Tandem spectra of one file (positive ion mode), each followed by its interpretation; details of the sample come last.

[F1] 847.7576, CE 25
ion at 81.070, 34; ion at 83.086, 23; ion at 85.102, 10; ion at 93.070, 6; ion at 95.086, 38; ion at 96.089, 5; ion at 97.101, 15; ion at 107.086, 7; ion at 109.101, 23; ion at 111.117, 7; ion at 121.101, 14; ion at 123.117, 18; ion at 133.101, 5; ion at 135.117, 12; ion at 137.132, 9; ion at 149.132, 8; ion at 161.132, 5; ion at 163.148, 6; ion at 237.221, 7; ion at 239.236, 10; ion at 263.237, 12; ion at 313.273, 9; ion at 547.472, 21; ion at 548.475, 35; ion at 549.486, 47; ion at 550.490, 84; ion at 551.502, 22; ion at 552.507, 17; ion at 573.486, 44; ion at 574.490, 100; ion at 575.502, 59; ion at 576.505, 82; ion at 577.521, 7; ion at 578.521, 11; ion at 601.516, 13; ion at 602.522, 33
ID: Composition C53H100NO6+; not identified further. The selected precursor is its M+1 isotope peak. RT 1006 s.

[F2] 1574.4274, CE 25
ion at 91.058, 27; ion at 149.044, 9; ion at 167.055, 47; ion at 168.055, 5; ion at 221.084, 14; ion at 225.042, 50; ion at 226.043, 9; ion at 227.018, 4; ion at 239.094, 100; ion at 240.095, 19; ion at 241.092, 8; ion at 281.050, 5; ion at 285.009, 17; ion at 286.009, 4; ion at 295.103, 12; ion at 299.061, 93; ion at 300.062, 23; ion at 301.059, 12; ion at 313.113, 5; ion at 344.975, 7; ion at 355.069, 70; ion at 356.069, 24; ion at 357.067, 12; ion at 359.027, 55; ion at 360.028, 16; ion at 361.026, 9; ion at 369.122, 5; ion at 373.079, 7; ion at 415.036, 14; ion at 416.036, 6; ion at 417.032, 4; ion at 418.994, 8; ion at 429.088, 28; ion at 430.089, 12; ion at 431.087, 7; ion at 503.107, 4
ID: Reads as siloxane background ion. Confidence 0.95. RT 1004 s.

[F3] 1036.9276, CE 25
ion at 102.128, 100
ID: Tentative composition C67H122NO6+. This scan alone may not settle the call. Confidence 0.80. RT 1006 s.

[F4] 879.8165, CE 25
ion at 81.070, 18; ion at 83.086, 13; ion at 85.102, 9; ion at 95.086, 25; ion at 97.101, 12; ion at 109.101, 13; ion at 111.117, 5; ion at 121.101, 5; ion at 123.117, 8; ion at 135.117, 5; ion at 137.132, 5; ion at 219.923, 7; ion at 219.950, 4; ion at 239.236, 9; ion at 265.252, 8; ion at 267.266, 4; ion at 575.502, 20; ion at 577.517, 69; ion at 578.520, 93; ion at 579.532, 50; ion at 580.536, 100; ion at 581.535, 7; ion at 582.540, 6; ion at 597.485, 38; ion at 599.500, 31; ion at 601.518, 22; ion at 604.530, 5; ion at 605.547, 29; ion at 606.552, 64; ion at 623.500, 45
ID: Composition C55H108NO6+; not identified further. The selected precursor is its M+1 isotope peak. The spectrum may be mixed. RT 1004 s.

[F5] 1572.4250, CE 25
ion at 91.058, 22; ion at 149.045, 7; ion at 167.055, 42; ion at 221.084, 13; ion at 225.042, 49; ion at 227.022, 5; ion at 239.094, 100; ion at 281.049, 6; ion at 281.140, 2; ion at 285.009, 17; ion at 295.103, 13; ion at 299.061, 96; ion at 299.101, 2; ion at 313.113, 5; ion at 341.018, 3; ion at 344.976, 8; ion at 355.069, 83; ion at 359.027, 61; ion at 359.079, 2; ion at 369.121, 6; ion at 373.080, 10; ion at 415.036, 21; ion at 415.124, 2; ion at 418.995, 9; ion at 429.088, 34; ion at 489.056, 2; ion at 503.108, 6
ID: Reads as siloxane background ion. Confidence 0.95. RT 1005 s.

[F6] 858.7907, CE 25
ion at 81.070, 13 (C6H9+); ion at 83.086, 10 (C6H11+); ion at 85.102, 25 (C6H13+); ion at 93.070, 3; ion at 95.086, 15 (C7H11+); ion at 97.101, 8 (C7H13+); ion at 99.117, 4; ion at 107.086, 2; ion at 109.101, 9 (C8H13+); ion at 111.117, 3; ion at 121.101, 5 (C9H13+); ion at 123.117, 6 (C9H15+); ion at 135.117, 3; ion at 137.132, 3; ion at 149.132, 2; ion at 163.147, 3; ion at 263.236, 4; ion at 313.272, 4; ion at 527.481, 3; ion at 528.485, 5; ion at 535.507, 3; ion at 545.492, 2; ion at 546.495, 4; ion at 559.511, 3; ion at 561.523, 100 (C37H69O3+); ion at 563.538, 7; ion at 573.485, 4; ion at 575.503, 5 (C37H67O4+); ion at 576.503, 4; ion at 578.521, 3; ion at 585.524, 10 (C39H69O3+); ion at 587.542, 4; ion at 599.502, 25; ion at 601.516, 7; ion at 602.522, 14; ion at 840.751, 3
ID: Tentative composition C55H104NO5+. Confidence 0.69. RT 1007 s.

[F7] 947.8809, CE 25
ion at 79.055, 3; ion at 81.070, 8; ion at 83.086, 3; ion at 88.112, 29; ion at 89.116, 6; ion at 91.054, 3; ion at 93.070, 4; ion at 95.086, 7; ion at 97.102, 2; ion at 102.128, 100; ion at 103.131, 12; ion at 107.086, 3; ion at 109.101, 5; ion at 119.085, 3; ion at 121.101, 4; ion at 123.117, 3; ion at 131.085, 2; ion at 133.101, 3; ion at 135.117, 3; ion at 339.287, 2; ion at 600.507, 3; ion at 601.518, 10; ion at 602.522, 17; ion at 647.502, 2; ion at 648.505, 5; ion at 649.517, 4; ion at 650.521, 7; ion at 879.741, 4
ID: Tentative composition C60H116NO6+. The selected precursor is its M+1 isotope peak. Confidence 0.80. RT 1006 s.

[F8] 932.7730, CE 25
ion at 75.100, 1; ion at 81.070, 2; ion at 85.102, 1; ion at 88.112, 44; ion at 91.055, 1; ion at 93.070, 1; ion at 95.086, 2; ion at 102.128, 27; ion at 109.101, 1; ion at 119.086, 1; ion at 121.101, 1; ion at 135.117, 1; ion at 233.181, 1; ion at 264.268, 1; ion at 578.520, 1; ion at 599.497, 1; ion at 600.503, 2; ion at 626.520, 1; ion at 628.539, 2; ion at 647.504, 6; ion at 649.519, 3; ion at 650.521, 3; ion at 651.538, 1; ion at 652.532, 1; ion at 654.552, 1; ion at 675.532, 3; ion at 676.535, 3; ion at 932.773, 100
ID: Small ions: 102.128 C6H16N+, 95.086 C7H11+, 88.112 C5H14N+. Formula: undetermined. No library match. The spectrum may be mixed. RT 1005 s.

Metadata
Sample origin: Mus musculus
MS platform: Thermo Q Exactive Plus Orbitrap
Study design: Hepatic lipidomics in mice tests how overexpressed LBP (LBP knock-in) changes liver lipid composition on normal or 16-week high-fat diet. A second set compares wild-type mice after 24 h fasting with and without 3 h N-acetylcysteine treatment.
This injection: treatment: 24 h fasting, no NAC; method: positive mode, reversed phase C18; material: liver; genotype: wild type; chromatography: Reversed phase; ACQUITY UPLC CSH C18 (100 x 2.1mm,1.7um)
Data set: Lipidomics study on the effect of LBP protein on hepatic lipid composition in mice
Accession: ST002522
